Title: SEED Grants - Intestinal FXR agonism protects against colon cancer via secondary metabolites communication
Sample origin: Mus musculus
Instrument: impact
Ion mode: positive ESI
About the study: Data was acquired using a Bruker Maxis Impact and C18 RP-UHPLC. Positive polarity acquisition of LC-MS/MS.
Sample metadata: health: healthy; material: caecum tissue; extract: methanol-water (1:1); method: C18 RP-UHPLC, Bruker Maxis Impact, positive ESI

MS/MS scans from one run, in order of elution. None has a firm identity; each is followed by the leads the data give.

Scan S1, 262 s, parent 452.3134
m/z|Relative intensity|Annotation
452.3112|100|C24H42N3O5+ (precursor)
110.0709|47|C5H8N3+
406.3080|25|
156.0757|22|C6H10N3O2+
215.1409|10|C13H17N3+•
407.3058|9|
435.2922|9|
408.3202|8|C23H42N3O3+
83.0593|8|C4H7N2+
147.1145|7|
135.1124|7|C5H15N2O2+
99.0785|6|
111.0725|6|
414.2955|5|C21H40N3O5+
C24H42N3O5+; most likely C24H41N3O5 as [M+H]+. No structure assigned. A better scan would help confirm this.

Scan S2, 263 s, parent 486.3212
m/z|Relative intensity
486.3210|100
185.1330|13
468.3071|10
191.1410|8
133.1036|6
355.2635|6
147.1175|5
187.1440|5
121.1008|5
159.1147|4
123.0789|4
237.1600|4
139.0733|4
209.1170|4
Ion formula probably C29H44NO5+.

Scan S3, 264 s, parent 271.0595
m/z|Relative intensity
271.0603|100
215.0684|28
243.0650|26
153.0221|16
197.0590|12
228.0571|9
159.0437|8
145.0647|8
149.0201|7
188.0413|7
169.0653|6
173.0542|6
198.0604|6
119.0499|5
Ion formula C15H11O5+; adduct and structure open.

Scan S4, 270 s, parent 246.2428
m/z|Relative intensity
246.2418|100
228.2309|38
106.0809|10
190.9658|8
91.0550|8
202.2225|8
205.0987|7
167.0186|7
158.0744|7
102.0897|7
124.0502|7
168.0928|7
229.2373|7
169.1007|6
Ion formula probably C14H32NO2+.

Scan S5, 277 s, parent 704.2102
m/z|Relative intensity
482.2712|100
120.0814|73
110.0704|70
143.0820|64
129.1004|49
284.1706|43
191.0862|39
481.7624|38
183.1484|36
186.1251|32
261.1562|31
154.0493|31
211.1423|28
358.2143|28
Low-mass fragments fit 143.0820 C6H11N2O2+. No formula scored well. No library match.

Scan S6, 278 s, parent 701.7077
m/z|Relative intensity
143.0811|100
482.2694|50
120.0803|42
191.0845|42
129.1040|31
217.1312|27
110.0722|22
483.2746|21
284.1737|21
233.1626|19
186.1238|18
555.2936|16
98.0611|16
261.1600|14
Low-mass fragments fit 143.0811 C6H11N2O2+, 120.0803 C8H10N+. Often a marker: 120.0803 (phenylalanine immonium); isomers are possible. No formula scored well. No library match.

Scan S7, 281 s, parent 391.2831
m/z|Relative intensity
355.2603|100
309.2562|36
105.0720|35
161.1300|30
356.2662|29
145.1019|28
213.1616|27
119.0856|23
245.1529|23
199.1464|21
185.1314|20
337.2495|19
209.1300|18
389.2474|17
Ion formula C24H39O4+; adduct and structure open.

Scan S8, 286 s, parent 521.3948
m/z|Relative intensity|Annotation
485.3719|100|C30H49N2O3+
503.3833|73|C30H51N2O4+
521.3934|72|C30H53N2O5+ (precursor)
486.3678|27|
339.2634|15|C19H35N2O3+
504.4012|15|
129.1063|14|
147.1138|14|
173.1354|12|
321.2756|11|C16H37N2O4+
225.1676|9|
322.2652|9|
340.2723|8|
518.3387|8|
C30H53N2O5+; most likely C30H52N2O5 as [M+H]+. No structure assigned. Likely class: Steroids and steroid derivatives.
Candidates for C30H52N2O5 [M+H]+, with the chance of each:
CC(CCC(=O)NCCCCC(N)C(=O)O)C1CCC2C3C(O)CC4CC(O)CCC4(C)C3CCC12C (in silico) 0.07
CC(CCC(=O)NCCCCC(N)C(=O)O)C1CCC2C3CCC4CC(O)CCC4(C)C3CC(O)C12C 0.06
CC(CCC(=O)NCCCCCC(=O)NO)C1CCC2C3C(O)CC4CC(O)CCC4(C)C3CCC12C 0.04
something else 0.83

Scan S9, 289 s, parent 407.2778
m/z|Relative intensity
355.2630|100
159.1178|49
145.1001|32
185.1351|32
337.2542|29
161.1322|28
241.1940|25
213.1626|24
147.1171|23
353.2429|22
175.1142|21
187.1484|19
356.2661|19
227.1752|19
Ion formula C24H39O5+; adduct and structure open. A better scan would help confirm this.

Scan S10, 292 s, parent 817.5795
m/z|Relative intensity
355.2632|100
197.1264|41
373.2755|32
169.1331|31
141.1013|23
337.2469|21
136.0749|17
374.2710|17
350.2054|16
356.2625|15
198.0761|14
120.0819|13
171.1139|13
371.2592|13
Low-mass fragments fit 169.1331 C9H17N2O+. No formula scored well. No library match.

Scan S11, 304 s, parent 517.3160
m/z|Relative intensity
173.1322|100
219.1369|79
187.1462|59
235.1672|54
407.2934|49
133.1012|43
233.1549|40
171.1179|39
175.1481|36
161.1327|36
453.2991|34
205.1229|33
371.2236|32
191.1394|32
C30H45O7+; most likely C30H44O7 as [M+H]+. No structure assigned.

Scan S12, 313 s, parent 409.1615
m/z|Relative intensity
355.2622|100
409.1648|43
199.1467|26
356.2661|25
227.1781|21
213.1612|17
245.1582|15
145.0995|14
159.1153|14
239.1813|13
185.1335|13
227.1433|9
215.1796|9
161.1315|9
Ion formula probably C22H26NaO6+. A better scan would help confirm this.

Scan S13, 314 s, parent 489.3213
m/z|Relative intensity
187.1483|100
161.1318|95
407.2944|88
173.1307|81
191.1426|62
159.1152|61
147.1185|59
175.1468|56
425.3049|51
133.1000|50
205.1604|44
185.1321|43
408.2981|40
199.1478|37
C29H45O6+; most likely C29H44O6 as [M+H]+. No structure assigned.

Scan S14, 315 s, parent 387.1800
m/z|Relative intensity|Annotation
105.0694|100|C8H9+
121.0645|26|C8H9O+
91.0542|14|C7H7+
106.0733|7|
143.0826|7|
93.0691|5|C7H9+
119.0469|5|
167.0198|4|
135.0183|4|
231.1418|4|
94.0716|3|
242.9085|3|
[M+H]+ of C22H26O6; best candidate, uncertain: Cc1ccc(C2OC3COC(c4ccc(C)cc4)OC3C(C(O)CO)O2)cc1. A better scan would help confirm this.
Candidates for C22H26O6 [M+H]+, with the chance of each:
Cc1ccc(C2OC3COC(c4ccc(C)cc4)OC3C(C(O)CO)O2)cc1 0.51
Cc1cccc(C2OC3COC(c4cccc(C)c4)OC3C(C(O)CO)O2)c1 0.08
Cc1ccc(C2OC3COC(c4ccccc4C)OC3C(C(O)CO)O2)cc1 0.04
something else 0.37

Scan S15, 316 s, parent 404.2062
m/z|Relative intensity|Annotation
105.0702|100|C8H9+
121.0650|78|C8H9O+
93.0710|19|
111.0446|8|C6H7O2+
106.0730|6|
91.0557|6|
122.0674|5|
147.0632|5|
103.0561|5|
129.0542|4|C6H9O3+
119.0525|4|
Ion formula probably C22H30NO6+. A better scan would help confirm this.

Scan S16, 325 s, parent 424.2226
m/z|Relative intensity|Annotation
231.1491|100|C14H19N2O+
120.0811|72|C8H10N+
186.1277|72|C13H16N+
277.1546|40|C15H21N2O3+
333.1956|36|C22H25N2O+
222.1272|29|C16H16N+
148.0758|28|C9H10NO+
379.2013|24|C23H27N2O3+
130.0648|17|C9H8N+
268.1326|14|C17H18NO2+
188.1433|13|C13H18N+
232.1519|13|
334.1978|11|
187.1295|9|
C24H30N3O4+; most likely C24H29N3O4 as [M+H]+. No structure assigned.

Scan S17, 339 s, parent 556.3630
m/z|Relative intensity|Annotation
182.0804|100|C9H12NO3+
520.3389|38|
339.2676|37|C24H35O+
165.0538|27|C9H9O3+
321.2546|26|
136.0765|25|C8H10NO+
213.1638|21|C16H21+
137.0804|15|C5H13O4+
521.2870|13|
229.1534|10|
177.1268|9|C12H17O+
521.3510|9|
340.2769|9|
161.1325|8|C12H17+
[M+H]+ of C33H49NO6; probably Tyr-DCA, CC(CCC(=O)NC(Cc1ccc(O)cc1)C(=O)O)C1CCC2C3CCC4CC(O)CCC4(C)C3CC(O)C12C or a near isomer. Likely class: Steroids and steroid derivatives.
Candidates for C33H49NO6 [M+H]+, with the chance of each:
Tyr-DCA, CC(CCC(=O)NC(Cc1ccc(O)cc1)C(=O)O)C1CCC2C3CCC4CC(O)CCC4(C)C3CC(O)C12C 0.34
Tyr-CDCA, CC(CCC(=O)NC(Cc1ccc(O)cc1)C(=O)O)C1CCC2C3C(O)CC4CC(O)CCC4(C)C3CCC12C 0.05
something else 0.61

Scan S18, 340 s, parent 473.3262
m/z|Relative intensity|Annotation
175.1467|100|
199.1481|81|C15H19+
161.1322|76|C12H17+
187.1463|76|
173.1330|68|C13H17+
159.1165|61|C12H15+
171.1161|58|C13H15+
145.1019|57|C11H13+
185.1332|56|C14H17+
149.1314|49|C11H17+
157.0995|46|
231.1374|43|C15H19O2+
203.1419|41|C14H19O+
193.1572|40|
C29H45O5+; most likely C29H44O5 as [M+H]+. No structure assigned.

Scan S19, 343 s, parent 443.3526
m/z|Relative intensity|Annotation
407.3297|100|C29H43O+
199.1471|91|C15H19+
201.1660|55|
425.3385|54|
159.1157|43|
217.1563|42|
203.1793|41|C15H23+
161.1320|41|C12H17+
235.1698|40|C15H23O2+
107.0847|39|C8H11+
175.1484|35|C13H19+
189.1671|34|
187.1494|33|
147.1163|32|C11H15+
C29H47O3+; most likely C29H46O3 as [M+H]+. No structure assigned.

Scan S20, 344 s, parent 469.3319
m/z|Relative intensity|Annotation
203.1780|100|
173.1328|98|C13H17+
187.1476|81|C14H19+
147.1151|53|
219.1381|52|C14H19O2+
191.1788|49|C14H23+
233.1524|43|
189.1654|39|
135.1168|37|C10H15+
133.1017|36|C10H13+
159.1167|36|C12H15+
149.1327|35|C11H17+
119.0847|28|C9H11+
217.1950|27|C16H25+
Ion formula C30H45O4+; adduct and structure open.

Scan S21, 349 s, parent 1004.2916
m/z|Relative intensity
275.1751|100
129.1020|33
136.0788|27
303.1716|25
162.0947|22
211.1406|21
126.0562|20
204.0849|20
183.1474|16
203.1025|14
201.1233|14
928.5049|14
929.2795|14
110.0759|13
Low-mass fragments fit 129.1020 C6H13N2O+. No formula scored well. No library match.

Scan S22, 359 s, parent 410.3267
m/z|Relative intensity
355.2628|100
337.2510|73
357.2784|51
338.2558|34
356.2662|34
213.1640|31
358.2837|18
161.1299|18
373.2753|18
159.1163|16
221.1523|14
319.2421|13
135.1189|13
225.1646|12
Ion formula C24H44NO4+; adduct and structure open. Some main peaks are unassigned, so the spectrum may be mixed.

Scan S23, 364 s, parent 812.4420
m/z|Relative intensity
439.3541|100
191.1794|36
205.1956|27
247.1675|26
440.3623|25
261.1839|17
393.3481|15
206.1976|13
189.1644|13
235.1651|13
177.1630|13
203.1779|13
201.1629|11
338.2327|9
Ion formula probably C41H66NO15+. A better scan would help confirm this.

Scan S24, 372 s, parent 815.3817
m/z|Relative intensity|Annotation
815.3823|100|C41H60NaO15+ (precursor)
377.0349|49|
315.0298|17|
359.0175|14|
184.0728|10|C9H12O4+•
378.0318|8|
136.0736|8|
461.3309|8|
220.1526|8|
129.1089|8|
361.0445|7|
331.0287|7|C12H11O11+
203.1779|6|
175.1439|6|
Ion formula probably C41H60NaO15+.
Candidates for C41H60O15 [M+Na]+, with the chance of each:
Betavulgaroside II, CC1(C)CCC2(C(=O)O)CCC3(C)C(=CCC4C5(C)CCC(OC6OC(C(=O)O)C7OC(O)(C(=O)O)C(OCC(=O)O)OC7C6O)C(C)(C)C5CCC43C)C2C1 0.39
something else 0.61

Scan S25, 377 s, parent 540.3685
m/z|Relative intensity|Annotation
166.0870|100|C9H12NO2+
120.0805|67|C8H10N+
339.2673|53|C24H35O+
504.3465|45|C33H46NO3+
321.2621|20|C17H37O5+
215.1780|20|
505.3567|17|
337.2527|17|C24H33O+
211.1502|16|
213.1623|15|
340.2711|12|
159.1161|12|C12H15+
147.1171|11|C11H15+
322.2564|11|
[M+H]+ of C33H49NO5; probably Phe-DCA, CC(CCC(=O)NC(Cc1ccccc1)C(=O)O)C1CCC2C3CCC4CC(O)CCC4(C)C3CC(O)C12C or a near isomer. Likely class: Steroids and steroid derivatives. A better scan would help confirm this.
Candidates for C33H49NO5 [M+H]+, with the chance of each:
Phe-DCA, CC(CCC(=O)NC(Cc1ccccc1)C(=O)O)C1CCC2C3CCC4CC(O)CCC4(C)C3CC(O)C12C 0.33
Phenylalanine conjugated chenodeoxycholic acid, CC(CCC(=O)NC(Cc1ccccc1)C(=O)O)C1CCC2C3C(O)CC4CC(O)CCC4(C)C3CCC12C 0.08
something else 0.59

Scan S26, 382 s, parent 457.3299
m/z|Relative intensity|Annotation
149.0956|100|C10H13O+
187.1470|75|C14H19+
189.1629|73|C14H21+
231.1368|54|C15H19O2+
245.1526|54|C16H21O2+
233.1519|50|
185.1338|48|
177.1628|48|C13H21+
175.1478|46|C13H19+
411.3271|44|
149.1331|38|C11H17+
199.1484|35|C15H19+
173.1311|34|
161.1341|33|
C29H45O4+; most likely C29H44O4 as [M+H]+. No structure assigned.
Candidates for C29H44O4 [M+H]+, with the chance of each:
30-Norhederagenin, C=C1CCC2(C(=O)O)CCC3(C)C(=CCC4C5(C)CCC(O)C(C)(CO)C5CCC43C)C2C1 0.11
CC(C)=CCCC1=C2C(CC3(C)C2CC(O)C2C4(C)CCC(O)C(C)C4CCC23C)OC1=O 0.04
something else 0.85

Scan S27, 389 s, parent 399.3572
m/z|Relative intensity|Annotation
296.2941|100|C19H38NO+
297.2964|18|
[M+H]+ of C23H46N2O3; probably pendecamaine, CCCCCCCCCCCCCCCC(=O)NCCC[N+](C)(C)CC(=O)[O-] or a near isomer.
Candidates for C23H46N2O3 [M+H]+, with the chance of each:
pendecamaine, CCCCCCCCCCCCCCCC(=O)NCCC[N+](C)(C)CC(=O)[O-] 0.80
something else 0.20

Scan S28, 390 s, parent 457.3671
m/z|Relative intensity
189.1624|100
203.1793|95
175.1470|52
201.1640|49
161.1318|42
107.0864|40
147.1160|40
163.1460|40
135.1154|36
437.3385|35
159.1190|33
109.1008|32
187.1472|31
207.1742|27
Ion formula C30H49O3+; adduct and structure open.

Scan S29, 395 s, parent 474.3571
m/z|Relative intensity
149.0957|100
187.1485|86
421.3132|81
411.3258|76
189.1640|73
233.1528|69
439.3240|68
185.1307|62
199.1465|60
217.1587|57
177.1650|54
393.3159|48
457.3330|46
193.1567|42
C29H48NO4+; most likely C29H44O4 as [M+NH4]+. No structure assigned.
